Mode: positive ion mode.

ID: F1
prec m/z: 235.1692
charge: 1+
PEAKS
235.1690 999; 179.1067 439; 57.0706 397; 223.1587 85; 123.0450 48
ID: Fragment formulas: 179.1067 C11H15O2+, 57.0706 C4H9+. [M+H]+ of C15H22O2, probably 3,5-Ditert-butyl-4-hydroxybenzaldehyde, CC(C)(C)c1cc(C=O)cc(C(C)(C)C)c1O. tR 2.5 min.
Ranked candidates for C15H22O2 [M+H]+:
  3,5-Ditert-butyl-4-hydroxybenzaldehyde, CC(C)(C)c1cc(C=O)cc(C(C)(C)C)c1O 0.88
  3,5-Di-tert-butylsalicylaldehyde, CC(C)(C)c1cc(C=O)c(O)c(C(C)(C)C)c1 0.06
  none of these 0.06

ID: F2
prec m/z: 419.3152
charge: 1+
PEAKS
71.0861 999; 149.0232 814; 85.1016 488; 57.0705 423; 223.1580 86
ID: Peaks explained: 149.0232 C8H5O3+, 85.1016 C6H13+, 71.0861 C5H11+. Likely formula C26H42O4 ([M+H]+, ion C26H43O4+). Likely class: Benzene and substituted derivatives. tR 2.5 min.
Ranked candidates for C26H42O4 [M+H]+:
  Diisononyl phthalate, CC(C)CCCCCCOC(=O)c1ccccc1C(=O)OCCCCCCC(C)C 0.30
  Bis(3,5,5-trimethylhexyl) phthalate, CC(CCOC(=O)c1ccccc1C(=O)OCCC(C)CC(C)(C)C)CC(C)(C)C 0.05
  bis(2,4-dimethylheptyl) benzene-1,2-dicarboxylate, CCCC(C)CC(C)COC(=O)c1ccccc1C(=O)OCC(C)CC(C)CCC 0.03
  none of these 0.62

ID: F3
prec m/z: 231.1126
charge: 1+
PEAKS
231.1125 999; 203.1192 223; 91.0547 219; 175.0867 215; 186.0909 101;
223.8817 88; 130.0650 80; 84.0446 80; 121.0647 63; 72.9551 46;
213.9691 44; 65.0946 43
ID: Fragment formulas: 175.0867 C10H11N2O+, 91.0547 C7H7+. Composition C13H15N2O2+; not identified further. tR 2.5 min.
Ranked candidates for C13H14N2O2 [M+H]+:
  O=C1NC2CCC(=O)N2C1Cc1ccccc1 0.22
  6-benzyl-4,7-diazaspiro[2.5]octane-5,8-dione, O=C1NC2(CC2)C(=O)NC1Cc1ccccc1 0.08
  3-benzyl-6-ethylidenepiperazine-2,5-dione, CC=C1NC(=O)C(Cc2ccccc2)NC1=O (in silico) 0.05
  none of these 0.65

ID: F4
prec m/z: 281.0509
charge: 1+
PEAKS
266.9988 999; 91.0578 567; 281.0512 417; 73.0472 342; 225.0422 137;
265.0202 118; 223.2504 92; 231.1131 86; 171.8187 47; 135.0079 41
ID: Reads as siloxane background ion. tR 2.5 min.

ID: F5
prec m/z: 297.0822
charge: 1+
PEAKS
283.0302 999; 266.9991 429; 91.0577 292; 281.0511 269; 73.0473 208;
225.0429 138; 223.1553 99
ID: Reads as iron adduct ion (FeC10H25O4S+). tR 2.5 min.

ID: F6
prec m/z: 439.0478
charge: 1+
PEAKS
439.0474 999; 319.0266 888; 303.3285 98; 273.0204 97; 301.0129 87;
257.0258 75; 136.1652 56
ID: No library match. Tentative formulas, best first: C14H19N2O10S2+ (77% of fragment height). tR 2.6 min.

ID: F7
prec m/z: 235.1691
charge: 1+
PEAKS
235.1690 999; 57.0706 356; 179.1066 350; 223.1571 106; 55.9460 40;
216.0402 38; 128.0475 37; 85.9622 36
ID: Assigned ions: 179.1066 C11H15O2+, 57.0706 C4H9+. Tentatively 3,5-Ditert-butyl-4-hydroxybenzaldehyde, CC(C)(C)c1cc(C=O)cc(C(C)(C)C)c1O (C15H22O2, [M+H]+). tR 2.6 min.
Ranked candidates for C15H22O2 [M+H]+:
  3,5-Ditert-butyl-4-hydroxybenzaldehyde, CC(C)(C)c1cc(C=O)cc(C(C)(C)C)c1O 0.58
  3,5-Di-tert-butylsalicylaldehyde, CC(C)(C)c1cc(C=O)c(O)c(C(C)(C)C)c1 0.13
  none of these 0.29

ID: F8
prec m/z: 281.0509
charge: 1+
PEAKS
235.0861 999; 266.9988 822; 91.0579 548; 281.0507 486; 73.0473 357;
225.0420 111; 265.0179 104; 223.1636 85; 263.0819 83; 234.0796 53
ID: Reads as siloxane background ion. tR 2.6 min.

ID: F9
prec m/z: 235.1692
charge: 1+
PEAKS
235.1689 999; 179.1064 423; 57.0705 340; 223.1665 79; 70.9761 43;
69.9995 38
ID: Fragments: 179.1064 C11H15O2+, 57.0705 C4H9+. Likely formula C15H22O2 ([M+H]+, ion C15H23O2+). tR 2.7 min.
Ranked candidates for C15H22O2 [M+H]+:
  3,5-Ditert-butyl-4-hydroxybenzaldehyde, CC(C)(C)c1cc(C=O)cc(C(C)(C)C)c1O 0.37
  3,5-Di-tert-butylsalicylaldehyde, CC(C)(C)c1cc(C=O)c(O)c(C(C)(C)C)c1 0.10
  1-(4-butoxyphenyl)pentan-1-one, CCCCOc1ccc(C(=O)CCCC)cc1 0.04
  none of these 0.49

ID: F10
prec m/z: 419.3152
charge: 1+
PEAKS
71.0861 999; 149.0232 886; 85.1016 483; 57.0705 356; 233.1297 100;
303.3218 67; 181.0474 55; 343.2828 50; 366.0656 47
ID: Main product ions: 149.0232 C8H5O3+, 85.1016 C6H13+, 71.0861 C5H11+. Likely formula C26H42O4 ([M+H]+, ion C26H43O4+). Likely class: Benzene and substituted derivatives. tR 2.7 min.
Ranked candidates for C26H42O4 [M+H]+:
  Diisononyl phthalate, CC(C)CCCCCCOC(=O)c1ccccc1C(=O)OCCCCCCC(C)C 0.30
  Bis(3,5,5-trimethylhexyl) phthalate, CC(CCOC(=O)c1ccccc1C(=O)OCCC(C)CC(C)(C)C)CC(C)(C)C 0.05
  bis(2,4-dimethylheptyl) benzene-1,2-dicarboxylate, CCCC(C)CC(C)COC(=O)c1ccccc1C(=O)OCC(C)CC(C)CCC 0.03
  none of these 0.62

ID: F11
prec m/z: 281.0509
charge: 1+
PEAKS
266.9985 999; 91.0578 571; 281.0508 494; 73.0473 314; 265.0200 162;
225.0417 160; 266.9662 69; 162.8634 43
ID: Reads as siloxane background ion. tR 2.7 min.

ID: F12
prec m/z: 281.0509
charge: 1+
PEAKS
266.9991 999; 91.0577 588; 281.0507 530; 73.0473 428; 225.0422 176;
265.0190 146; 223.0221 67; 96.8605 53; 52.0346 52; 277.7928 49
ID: Reads as siloxane background ion. tR 2.8 min.

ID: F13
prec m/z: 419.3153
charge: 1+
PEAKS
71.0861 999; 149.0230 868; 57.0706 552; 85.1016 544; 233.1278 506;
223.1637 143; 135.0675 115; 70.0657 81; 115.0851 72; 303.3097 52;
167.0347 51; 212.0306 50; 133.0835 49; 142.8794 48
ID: Main product ions: 149.0230 C8H5O3+, 71.0861 C5H11+. Likely formula C26H42O4 ([M+H]+, ion C26H43O4+). Likely class: Benzene and substituted derivatives. tR 2.8 min.
Ranked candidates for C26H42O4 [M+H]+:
  Diisononyl phthalate, CC(C)CCCCCCOC(=O)c1ccccc1C(=O)OCCCCCCC(C)C 0.30
  Bis(3,5,5-trimethylhexyl) phthalate, CC(CCOC(=O)c1ccccc1C(=O)OCCC(C)CC(C)(C)C)CC(C)(C)C 0.05
  bis(2,4-dimethylheptyl) benzene-1,2-dicarboxylate, CCCC(C)CC(C)COC(=O)c1ccccc1C(=O)OCC(C)CC(C)CCC 0.03
  none of these 0.62

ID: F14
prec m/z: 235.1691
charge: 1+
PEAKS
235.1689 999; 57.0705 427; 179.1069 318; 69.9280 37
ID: Main product ions: 179.1069 C11H15O2+, 57.0705 C4H9+. [M+H]+ of C15H22O2; a weak lead is 3,5-Ditert-butyl-4-hydroxybenzaldehyde, CC(C)(C)c1cc(C=O)cc(C(C)(C)C)c1O or something close to it. tR 2.9 min.
Ranked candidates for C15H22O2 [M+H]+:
  3,5-Ditert-butyl-4-hydroxybenzaldehyde, CC(C)(C)c1cc(C=O)cc(C(C)(C)C)c1O 0.49
  3,5-Di-tert-butylsalicylaldehyde, CC(C)(C)c1cc(C=O)c(O)c(C(C)(C)C)c1 0.15
  2,4-ditert-butyl-3-hydroxybenzaldehyde, CC(C)(C)c1ccc(C=O)c(C(C)(C)C)c1O 0.04
  none of these 0.32

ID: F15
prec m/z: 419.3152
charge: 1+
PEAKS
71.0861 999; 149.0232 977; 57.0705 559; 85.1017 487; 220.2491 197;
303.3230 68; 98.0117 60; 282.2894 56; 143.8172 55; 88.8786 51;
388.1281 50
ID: Fragments: 149.0232 C8H5O3+, 85.1017 C6H13+, 71.0861 C5H11+, 57.0705 C4H9+. Likely formula C26H42O4 ([M+H]+, ion C26H43O4+). Likely class: Benzene and substituted derivatives. tR 2.9 min.
Ranked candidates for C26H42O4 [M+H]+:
  Diisononyl phthalate, CC(C)CCCCCCOC(=O)c1ccccc1C(=O)OCCCCCCC(C)C 0.30
  Bis(3,5,5-trimethylhexyl) phthalate, CC(CCOC(=O)c1ccccc1C(=O)OCCC(C)CC(C)(C)C)CC(C)(C)C 0.05
  bis(2,4-dimethylheptyl) benzene-1,2-dicarboxylate, CCCC(C)CC(C)COC(=O)c1ccccc1C(=O)OCC(C)CC(C)CCC 0.03
  none of these 0.62

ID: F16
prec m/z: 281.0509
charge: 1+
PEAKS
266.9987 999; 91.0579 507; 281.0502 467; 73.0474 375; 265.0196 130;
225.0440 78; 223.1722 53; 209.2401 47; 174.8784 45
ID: Reads as siloxane background ion. tR 3.0 min.

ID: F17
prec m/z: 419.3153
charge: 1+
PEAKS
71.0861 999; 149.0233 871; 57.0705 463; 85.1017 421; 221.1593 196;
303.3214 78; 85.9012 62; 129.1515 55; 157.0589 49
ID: Fragment formulas: 149.0233 C8H5O3+, 71.0861 C5H11+. Likely formula C26H42O4 ([M+H]+, ion C26H43O4+). Likely class: Benzene and substituted derivatives. tR 3.0 min.
Ranked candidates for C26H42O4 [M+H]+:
  Diisononyl phthalate, CC(C)CCCCCCOC(=O)c1ccccc1C(=O)OCCCCCCC(C)C 0.30
  Bis(3,5,5-trimethylhexyl) phthalate, CC(CCOC(=O)c1ccccc1C(=O)OCCC(C)CC(C)(C)C)CC(C)(C)C 0.05
  bis(2,4-dimethylheptyl) benzene-1,2-dicarboxylate, CCCC(C)CC(C)COC(=O)c1ccccc1C(=O)OCC(C)CC(C)CCC 0.03
  none of these 0.62

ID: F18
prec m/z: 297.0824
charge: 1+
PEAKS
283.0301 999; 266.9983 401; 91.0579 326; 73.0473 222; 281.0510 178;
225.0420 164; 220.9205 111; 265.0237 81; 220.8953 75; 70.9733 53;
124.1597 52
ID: Reads as iron adduct ion (FeC10H25O4S+). tR 3.0 min.

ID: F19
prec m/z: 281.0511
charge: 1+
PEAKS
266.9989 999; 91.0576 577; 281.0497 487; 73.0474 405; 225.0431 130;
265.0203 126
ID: Reads as siloxane background ion. tR 3.1 min.

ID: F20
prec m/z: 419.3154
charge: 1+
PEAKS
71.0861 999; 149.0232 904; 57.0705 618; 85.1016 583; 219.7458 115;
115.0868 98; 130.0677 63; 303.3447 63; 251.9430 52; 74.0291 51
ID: Fragment formulas: 149.0232 C8H5O3+, 71.0861 C5H11+. Likely formula C26H42O4 ([M+H]+, ion C26H43O4+). Likely class: Benzene and substituted derivatives. tR 3.1 min.
Ranked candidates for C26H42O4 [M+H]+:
  Diisononyl phthalate, CC(C)CCCCCCOC(=O)c1ccccc1C(=O)OCCCCCCC(C)C 0.30
  Bis(3,5,5-trimethylhexyl) phthalate, CC(CCOC(=O)c1ccccc1C(=O)OCCC(C)CC(C)(C)C)CC(C)(C)C 0.05
  bis(2,4-dimethylheptyl) benzene-1,2-dicarboxylate, CCCC(C)CC(C)COC(=O)c1ccccc1C(=O)OCC(C)CC(C)CCC 0.03
  none of these 0.62

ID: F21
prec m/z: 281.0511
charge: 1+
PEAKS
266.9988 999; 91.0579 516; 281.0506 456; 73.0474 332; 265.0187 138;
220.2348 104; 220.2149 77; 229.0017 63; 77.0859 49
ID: Reads as siloxane background ion. tR 3.1 min.

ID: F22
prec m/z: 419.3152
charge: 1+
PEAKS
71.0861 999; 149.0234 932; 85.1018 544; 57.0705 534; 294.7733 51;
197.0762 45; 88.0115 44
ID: Fragments: 149.0234 C8H5O3+, 85.1018 C6H13+, 71.0861 C5H11+, 57.0705 C4H9+. Likely formula C26H42O4 ([M+H]+, ion C26H43O4+). Likely class: Benzene and substituted derivatives. tR 3.2 min.
Ranked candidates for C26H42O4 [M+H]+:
  Diisononyl phthalate, CC(C)CCCCCCOC(=O)c1ccccc1C(=O)OCCCCCCC(C)C 0.30
  Bis(3,5,5-trimethylhexyl) phthalate, CC(CCOC(=O)c1ccccc1C(=O)OCCC(C)CC(C)(C)C)CC(C)(C)C 0.05
  bis(2,4-dimethylheptyl) benzene-1,2-dicarboxylate, CCCC(C)CC(C)COC(=O)c1ccccc1C(=O)OCC(C)CC(C)CCC 0.03
  none of these 0.62

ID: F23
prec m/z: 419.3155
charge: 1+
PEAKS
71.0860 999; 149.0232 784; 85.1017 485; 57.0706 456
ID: Main product ions: 149.0232 C8H5O3+, 85.1017 C6H13+, 71.0860 C5H11+, 57.0706 C4H9+. Likely formula C26H42O4 ([M+H]+, ion C26H43O4+). Likely class: Benzene and substituted derivatives. tR 3.3 min.
Ranked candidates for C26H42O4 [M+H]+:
  Diisononyl phthalate, CC(C)CCCCCCOC(=O)c1ccccc1C(=O)OCCCCCCC(C)C 0.30
  Bis(3,5,5-trimethylhexyl) phthalate, CC(CCOC(=O)c1ccccc1C(=O)OCCC(C)CC(C)(C)C)CC(C)(C)C 0.05
  bis(2,4-dimethylheptyl) benzene-1,2-dicarboxylate, CCCC(C)CC(C)COC(=O)c1ccccc1C(=O)OCC(C)CC(C)CCC 0.03
  none of these 0.62

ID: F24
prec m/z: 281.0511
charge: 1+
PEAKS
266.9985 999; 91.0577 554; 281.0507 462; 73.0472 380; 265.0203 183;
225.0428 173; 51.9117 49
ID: Reads as siloxane background ion. tR 3.3 min.

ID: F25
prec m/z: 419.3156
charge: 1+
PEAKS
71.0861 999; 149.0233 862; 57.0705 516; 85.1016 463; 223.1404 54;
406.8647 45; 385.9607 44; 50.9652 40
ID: Fragment formulas: 149.0233 C8H5O3+, 85.1016 C6H13+, 71.0861 C5H11+, 57.0705 C4H9+. Likely formula C26H42O4 ([M+H]+, ion C26H43O4+). Likely class: Benzene and substituted derivatives. tR 3.4 min.
Ranked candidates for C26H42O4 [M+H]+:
  Diisononyl phthalate, CC(C)CCCCCCOC(=O)c1ccccc1C(=O)OCCCCCCC(C)C 0.30
  Bis(3,5,5-trimethylhexyl) phthalate, CC(CCOC(=O)c1ccccc1C(=O)OCCC(C)CC(C)(C)C)CC(C)(C)C 0.05
  bis(2,4-dimethylheptyl) benzene-1,2-dicarboxylate, CCCC(C)CC(C)COC(=O)c1ccccc1C(=O)OCC(C)CC(C)CCC 0.03
  none of these 0.62

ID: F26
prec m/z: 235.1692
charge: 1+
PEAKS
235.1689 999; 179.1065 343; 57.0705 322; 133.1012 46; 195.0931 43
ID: Fragment formulas: 179.1065 C11H15O2+, 57.0705 C4H9+. [M+H]+ of C15H22O2, probably 3,5-Ditert-butyl-4-hydroxybenzaldehyde, CC(C)(C)c1cc(C=O)cc(C(C)(C)C)c1O. tR 3.4 min.
Ranked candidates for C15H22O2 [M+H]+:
  3,5-Ditert-butyl-4-hydroxybenzaldehyde, CC(C)(C)c1cc(C=O)cc(C(C)(C)C)c1O 0.88
  3,5-Di-tert-butylsalicylaldehyde, CC(C)(C)c1cc(C=O)c(O)c(C(C)(C)C)c1 0.06
  none of these 0.06

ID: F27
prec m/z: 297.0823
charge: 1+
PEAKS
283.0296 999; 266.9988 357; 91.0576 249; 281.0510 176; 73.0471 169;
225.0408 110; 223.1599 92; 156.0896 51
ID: Reads as iron adduct ion (FeC10H25O4S+). tR 3.4 min.

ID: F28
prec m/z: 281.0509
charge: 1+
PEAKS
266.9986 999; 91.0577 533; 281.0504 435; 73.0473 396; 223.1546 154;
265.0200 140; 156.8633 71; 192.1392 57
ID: Reads as siloxane background ion. tR 3.4 min.

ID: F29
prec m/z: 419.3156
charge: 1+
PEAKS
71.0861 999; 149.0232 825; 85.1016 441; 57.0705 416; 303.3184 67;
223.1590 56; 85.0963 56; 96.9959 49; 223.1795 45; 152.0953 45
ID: Peaks explained: 149.0232 C8H5O3+, 71.0861 C5H11+. Likely formula C26H42O4 ([M+H]+, ion C26H43O4+). Likely class: Benzene and substituted derivatives. tR 3.4 min.
Ranked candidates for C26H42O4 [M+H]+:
  Diisononyl phthalate, CC(C)CCCCCCOC(=O)c1ccccc1C(=O)OCCCCCCC(C)C 0.30
  Bis(3,5,5-trimethylhexyl) phthalate, CC(CCOC(=O)c1ccccc1C(=O)OCCC(C)CC(C)(C)C)CC(C)(C)C 0.05
  bis(2,4-dimethylheptyl) benzene-1,2-dicarboxylate, CCCC(C)CC(C)COC(=O)c1ccccc1C(=O)OCC(C)CC(C)CCC 0.03
  none of these 0.62

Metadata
Species: Pseudomonas donghuensis
Instrument: Q Exactive HF
Genotype: wild type
Strain: SVBP6
Data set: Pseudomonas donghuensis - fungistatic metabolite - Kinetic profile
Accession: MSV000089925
